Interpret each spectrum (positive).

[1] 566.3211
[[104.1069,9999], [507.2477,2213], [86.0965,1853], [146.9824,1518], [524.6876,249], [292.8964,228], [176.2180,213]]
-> A weak lead: LPC 20:4, C28H50NO7P, [M+Na]+. Elutes at 6.1 min.
Peaks:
- 86.0965 C5H12N+
- 104.1069 C5H14NO+
- 146.9824 C2H5NaO4P+
- 507.2477 C25H41NaO7P+ (C3H9N lost)

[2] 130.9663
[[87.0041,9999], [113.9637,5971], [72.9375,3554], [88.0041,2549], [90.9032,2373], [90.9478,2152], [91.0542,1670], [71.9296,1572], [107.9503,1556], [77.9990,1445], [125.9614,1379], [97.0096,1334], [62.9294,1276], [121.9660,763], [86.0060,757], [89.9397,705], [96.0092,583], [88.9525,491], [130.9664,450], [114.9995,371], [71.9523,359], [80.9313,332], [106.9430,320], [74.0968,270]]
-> Reads as inorganic or metal-containing ion. Elutes at 6.1 min.

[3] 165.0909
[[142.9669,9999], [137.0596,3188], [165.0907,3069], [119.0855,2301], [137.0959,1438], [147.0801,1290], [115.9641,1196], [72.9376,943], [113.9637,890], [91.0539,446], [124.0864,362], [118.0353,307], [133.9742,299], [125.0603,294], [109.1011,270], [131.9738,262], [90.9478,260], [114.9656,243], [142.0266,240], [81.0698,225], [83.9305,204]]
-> C10H13O2+; most likely C10H12O2 as [M+H]+. No structure assigned. Elutes at 6.1 min.

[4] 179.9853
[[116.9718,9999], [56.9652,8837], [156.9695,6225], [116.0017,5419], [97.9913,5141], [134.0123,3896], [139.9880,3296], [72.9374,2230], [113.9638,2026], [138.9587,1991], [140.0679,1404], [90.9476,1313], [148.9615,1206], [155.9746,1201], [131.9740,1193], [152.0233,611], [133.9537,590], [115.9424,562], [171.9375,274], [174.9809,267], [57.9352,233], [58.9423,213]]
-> Reads as inorganic or metal-containing ion. Elutes at 6.1 min.

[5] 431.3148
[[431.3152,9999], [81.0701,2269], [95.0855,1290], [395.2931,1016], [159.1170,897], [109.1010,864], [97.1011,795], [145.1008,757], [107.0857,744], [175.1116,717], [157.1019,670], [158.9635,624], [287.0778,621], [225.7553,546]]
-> [M+H]+ of C27H42O4; best candidate, uncertain: 3beta-hydroxycholest-5-en-7-one-26-oate, CC(CCCC(C)C1CCC2C3C(=O)C=C4CC(O)CCC4(C)C3CCC12C)C(=O)O. Elutes at 6.1 min.
Possible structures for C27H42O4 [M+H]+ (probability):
- 3beta-hydroxycholest-5-en-7-one-26-oate, CC(CCCC(C)C1CCC2C3C(=O)C=C4CC(O)CCC4(C)C3CCC12C)C(=O)O (0.54)
- CC1CCC(C(C)C2CCC3C4=CC(=O)C5CC(O)CCC5(C)C4CCC32C)OC1O (0.06)
- something else (0.40)
Peaks:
- 81.0701 C6H9+
- 95.0855 C7H11+
- 97.1011 C7H13+
- 107.0857 C8H11+
- 109.1010 C8H13+
- 145.1008 C11H13+
- 157.1019 C12H13+
- 159.1170 C12H15+
- 175.1116 C12H15O+
- 395.2931 C27H39O2+ (2 H2O lost)
- 431.3152 C27H43O4+ (precursor)

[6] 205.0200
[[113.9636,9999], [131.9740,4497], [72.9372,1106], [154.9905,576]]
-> Reads as inorganic or metal-containing ion. Elutes at 6.2 min.

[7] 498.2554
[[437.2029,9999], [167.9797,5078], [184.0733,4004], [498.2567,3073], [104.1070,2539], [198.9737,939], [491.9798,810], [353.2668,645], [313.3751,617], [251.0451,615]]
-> Fragments with one fitting formula: 104.1070 C5H14NO+. No formula scored well. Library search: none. Elutes at 6.2 min.

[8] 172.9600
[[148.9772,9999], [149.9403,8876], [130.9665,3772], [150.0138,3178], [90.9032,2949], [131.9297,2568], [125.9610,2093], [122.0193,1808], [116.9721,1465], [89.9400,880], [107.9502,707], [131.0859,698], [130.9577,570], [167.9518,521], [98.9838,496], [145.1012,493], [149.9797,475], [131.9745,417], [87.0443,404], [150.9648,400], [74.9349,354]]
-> Reads as inorganic or metal-containing ion. Elutes at 6.2 min.

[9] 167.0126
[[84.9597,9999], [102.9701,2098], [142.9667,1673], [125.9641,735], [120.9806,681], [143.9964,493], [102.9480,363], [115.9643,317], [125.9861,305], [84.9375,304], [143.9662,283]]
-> Reads as inorganic or metal-containing ion. Elutes at 6.2 min.

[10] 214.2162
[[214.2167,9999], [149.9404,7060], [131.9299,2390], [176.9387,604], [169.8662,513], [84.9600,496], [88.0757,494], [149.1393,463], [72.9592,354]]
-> Reads as inorganic or metal-containing ion. Elutes at 6.2 min.

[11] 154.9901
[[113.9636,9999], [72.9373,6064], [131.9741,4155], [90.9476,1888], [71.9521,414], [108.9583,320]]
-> Reads as inorganic or metal-containing ion. Elutes at 6.3 min.

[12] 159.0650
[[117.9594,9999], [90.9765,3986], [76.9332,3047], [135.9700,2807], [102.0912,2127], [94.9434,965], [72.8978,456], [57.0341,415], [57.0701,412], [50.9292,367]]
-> Reads as inorganic or metal-containing ion. Elutes at 6.3 min.

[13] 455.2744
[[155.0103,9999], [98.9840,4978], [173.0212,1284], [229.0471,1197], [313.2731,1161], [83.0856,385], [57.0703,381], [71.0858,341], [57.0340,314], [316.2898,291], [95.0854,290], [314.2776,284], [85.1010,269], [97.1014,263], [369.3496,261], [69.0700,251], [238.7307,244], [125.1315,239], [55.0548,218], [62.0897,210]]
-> A weak lead: LPG O-15:1, C21H43O8P, [M+H]+. Elutes at 6.3 min.
Peaks:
- 98.9840 H4O4P+
- 155.0103 C3H8O5P+
- 173.0212 C3H10O6P+
- 229.0471 C6H14O7P+
- 313.2731 C19H37O3+

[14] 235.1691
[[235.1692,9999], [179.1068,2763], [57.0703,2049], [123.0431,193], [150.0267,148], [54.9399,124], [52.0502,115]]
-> Likely 3,5-Ditert-butyl-4-hydroxybenzaldehyde, CC(C)(C)c1cc(C=O)cc(C(C)(C)C)c1O (C15H22O2, [M+H]+). Elutes at 6.3 min.
Possible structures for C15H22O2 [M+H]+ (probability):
- 3,5-Ditert-butyl-4-hydroxybenzaldehyde, CC(C)(C)c1cc(C=O)cc(C(C)(C)C)c1O (0.88)
- 3,5-Di-tert-butylsalicylaldehyde, CC(C)(C)c1cc(C=O)c(O)c(C(C)(C)C)c1 (0.06)
- something else (0.06)
Peaks:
- 57.0703 C4H9+
- 123.0431 C7H7O2+
- 179.1068 C11H15O2+ (C4H8 lost)
- 235.1692 C15H23O2+ (precursor)

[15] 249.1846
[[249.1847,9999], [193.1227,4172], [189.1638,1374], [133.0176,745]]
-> C16H25O2+; most likely C16H24O2 as [M+H]+. No structure assigned. Elutes at 6.3 min.
Peaks:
- 189.1638 C14H21+ (C2H4O2 lost)
- 193.1227 C12H17O2+ (C4H8 lost)
- 249.1847 C16H25O2+ (precursor)

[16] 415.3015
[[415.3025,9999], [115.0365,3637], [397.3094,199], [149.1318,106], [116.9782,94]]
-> Best ion formula, uncertain: C21H44NaO6+. A better scan would help confirm this. Elutes at 6.4 min.
Peaks:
- 115.0365 C3H8NaO3+
- 415.3025 C21H44NaO6+ (precursor)

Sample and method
Organism or sample type: Rattus
Instrument: Q Exactive
Preparation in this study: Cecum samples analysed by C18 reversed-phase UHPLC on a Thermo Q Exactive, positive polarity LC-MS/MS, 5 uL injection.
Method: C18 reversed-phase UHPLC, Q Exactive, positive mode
Material: cecum
Data set: SEED - Rat Cecum
Repository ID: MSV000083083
